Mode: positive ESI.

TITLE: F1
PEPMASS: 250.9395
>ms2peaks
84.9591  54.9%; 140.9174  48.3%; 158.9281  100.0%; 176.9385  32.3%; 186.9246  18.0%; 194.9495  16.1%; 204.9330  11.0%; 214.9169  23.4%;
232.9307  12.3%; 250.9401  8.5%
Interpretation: Likely inorganic or metal-containing ion. Confidence 0.80. It comes off at 12 s.

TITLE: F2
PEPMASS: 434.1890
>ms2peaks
127.0869  35.9% <C6H11N2O+>; 169.0986  65.6%; 201.0703  37.1%; 202.0753  13.6%; 240.1735  15.0%; 306.1326  20.8%; 323.1578  22.9% <C12H27N4O2S2+>; 392.1827  26.4%;
416.1788  15.8% <C17H30N5O3S2+ loss of H2O>; 434.1903  100.0% <C17H32N5O4S2+ precursor>
Interpretation: Likely formula C17H31N5O4S2 ([M+H]+, ion C17H32N5O4S2+). A better scan would help confirm this. Confidence 0.78. It comes off at 24 s.

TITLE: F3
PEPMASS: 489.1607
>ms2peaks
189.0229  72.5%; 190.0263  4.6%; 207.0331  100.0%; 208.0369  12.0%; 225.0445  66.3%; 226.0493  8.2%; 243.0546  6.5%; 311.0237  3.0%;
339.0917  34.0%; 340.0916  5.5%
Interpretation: Likely siloxane background ion. Confidence 0.95. It comes off at 232 s.

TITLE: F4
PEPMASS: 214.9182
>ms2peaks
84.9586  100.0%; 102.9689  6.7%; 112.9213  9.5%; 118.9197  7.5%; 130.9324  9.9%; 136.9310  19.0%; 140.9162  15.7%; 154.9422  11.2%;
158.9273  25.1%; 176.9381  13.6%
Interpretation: Likely inorganic or metal-containing ion. Confidence 0.80. It comes off at 13 s.

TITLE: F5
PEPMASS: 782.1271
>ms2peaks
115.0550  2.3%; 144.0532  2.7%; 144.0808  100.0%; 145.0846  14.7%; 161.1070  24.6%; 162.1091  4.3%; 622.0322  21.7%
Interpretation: Small ions: 161.1070 C10H13N2+, 144.0808 C10H10N+. It comes off at 66 s.

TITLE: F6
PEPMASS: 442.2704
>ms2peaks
72.0796  6.4%; 107.0474  11.6% <C5H5N3+•>; 205.1325  12.1% <C12H17N2O+>; 206.1182  100.0% <C12H16NO2+>; 207.1223  17.2%; 276.2084  6.2%; 277.1918  16.0% <C16H25N2O2+>; 294.2170  10.1% <C16H28N3O2+>;
425.2436  7.0% <C25H33N2O4+ loss of NH3>; 442.2697  28.0% <C25H36N3O4+ precursor>
Interpretation: Likely formula C25H35N3O4 ([M+H]+, ion C25H36N3O4+). Confidence 0.87. It comes off at 183 s.
Candidates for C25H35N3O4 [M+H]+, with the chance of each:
NCCCCN(CCCNC(=O)CCc1ccc(O)cc1)C(=O)CCc1ccc(O)cc1 (in silico), p=0.11
O=C(CCc1ccc(O)cc1)NCCCCNCCCNC(=O)CCc1ccc(O)cc1 (in silico), p=0.05
something else, p=0.84

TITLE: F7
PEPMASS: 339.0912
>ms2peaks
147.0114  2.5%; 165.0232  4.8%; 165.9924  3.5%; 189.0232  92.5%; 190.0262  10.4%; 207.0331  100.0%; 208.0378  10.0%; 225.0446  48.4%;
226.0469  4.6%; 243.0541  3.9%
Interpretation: Likely siloxane background ion. Confidence 0.95. It comes off at 230 s.

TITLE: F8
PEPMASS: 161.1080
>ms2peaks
91.0535  8.5% <C7H7+ loss of C3H6N2>; 103.0525  5.3%; 115.0535  22.6% <C9H7+ loss of CH6N2>; 117.0682  25.1%; 118.0711  7.9%; 127.0531  11.0%; 143.0719  62.4%; 144.0806  100.0% <C10H10N+ loss of NH3>;
145.0840  17.0%; 155.0601  8.7%
Interpretation: Best ion formula, uncertain: C10H13N2+. Another ion of the same compound would help confirm this. Confidence 0.88. It comes off at 69 s.

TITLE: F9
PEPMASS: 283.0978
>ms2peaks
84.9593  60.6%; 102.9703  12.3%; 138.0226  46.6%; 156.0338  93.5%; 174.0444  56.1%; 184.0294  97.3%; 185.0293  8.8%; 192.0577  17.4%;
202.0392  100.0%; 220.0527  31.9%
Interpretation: Likely calcium adduct ion: CaC11H19N2O4+. Confidence 0.78. It comes off at 31 s.

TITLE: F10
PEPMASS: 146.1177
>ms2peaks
84.0808  5.2% <C5H10N+ loss of C2H6O2>; 86.0949  9.5%; 87.0431  100.0% <C4H7O2+ loss of C3H9N>; 88.0473  4.6%; 105.0305  3.4%; 136.9322  3.5%; 144.1028  12.8%; 146.1178  29.0% <C7H16NO2+ precursor>
Interpretation: The ion is C7H16NO2+. A better scan would help confirm this. Confidence 0.96. It comes off at 16 s.

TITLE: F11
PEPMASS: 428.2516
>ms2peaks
72.0795  13.0%; 116.0692  15.5%; 129.1024  100.0% <C6H13N2O+>; 130.1041  7.3%; 157.0971  63.4% <C7H13N2O2+>; 158.1014  8.2%; 214.1188  61.0% <C9H16N3O3+>; 215.1224  9.1%;
267.1806  7.5%; 285.1920  15.5% <C13H25N4O3+>
Interpretation: Tentatively CC(C)C(NC(=O)CN)C(=O)NCC(=O)NC(C(=O)N1CCCC1C(=O)O)C(C)C or a related isomer (C19H33N5O6, [M+H]+). Confidence 0.61. It comes off at 157 s.
Candidates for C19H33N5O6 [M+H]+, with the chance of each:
CC(C)C(NC(=O)CN)C(=O)NCC(=O)NC(C(=O)N1CCCC1C(=O)O)C(C)C, p=0.61
something else, p=0.39

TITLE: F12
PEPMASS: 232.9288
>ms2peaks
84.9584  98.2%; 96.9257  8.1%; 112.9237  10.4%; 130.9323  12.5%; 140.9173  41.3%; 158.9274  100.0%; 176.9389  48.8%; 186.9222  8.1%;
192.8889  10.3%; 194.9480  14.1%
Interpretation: Likely inorganic or metal-containing ion. Confidence 0.80. It comes off at 13 s.

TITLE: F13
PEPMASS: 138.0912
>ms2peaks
77.0374  37.2%; 91.0533  60.9% <C7H7+ loss of CH5NO>; 93.0690  24.5% <C7H9+ loss of CH3NO>; 94.0407  6.0%; 95.0478  11.0%; 102.0455  6.2%; 103.0538  100.0% <C8H7+ loss of H2O + NH3>; 104.0578  10.9%;
105.0433  8.2%; 121.0641  63.6% <C8H9O+ loss of NH3>
Interpretation: The ion is C8H12NO+. Likely class: Benzene and substituted derivatives. A better scan would help confirm this. Confidence 0.98. It comes off at 19 s.

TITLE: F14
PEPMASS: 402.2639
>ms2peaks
115.9625  9.2%; 340.2624  7.3% <C23H34NO+ loss of CH2O3>; 384.2534  16.8% <C24H34NO3+ loss of H2O>; 385.2595  8.7% <C24H35NO3+•>; 402.2641  100.0% <C24H36NO4+ precursor>
Interpretation: Best ion formula, uncertain: C24H36NO4+. Confidence 0.85. It comes off at 206 s.
Candidates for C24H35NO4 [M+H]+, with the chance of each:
Aspochalasin D, CC1=CC2C=C(C)C(C)C3C(CC(C)C)N=C(O)C23C(=O)C=CC(O)C(O)CC1, p=0.16
Aspochalasin J, CC1=CC2C=C(C)C(C)C3C(CC(C)C)NC(=O)C23OC(=O)C=CC(O)CCC1, p=0.05
something else, p=0.79

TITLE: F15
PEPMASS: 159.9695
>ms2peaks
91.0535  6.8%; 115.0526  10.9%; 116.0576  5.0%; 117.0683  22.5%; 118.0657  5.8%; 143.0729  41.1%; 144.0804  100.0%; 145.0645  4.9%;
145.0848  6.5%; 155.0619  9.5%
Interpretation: Not annotated. It comes off at 67 s.

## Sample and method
Species: Acinonyx jubatus
Mass spectrometer: maXis
Project: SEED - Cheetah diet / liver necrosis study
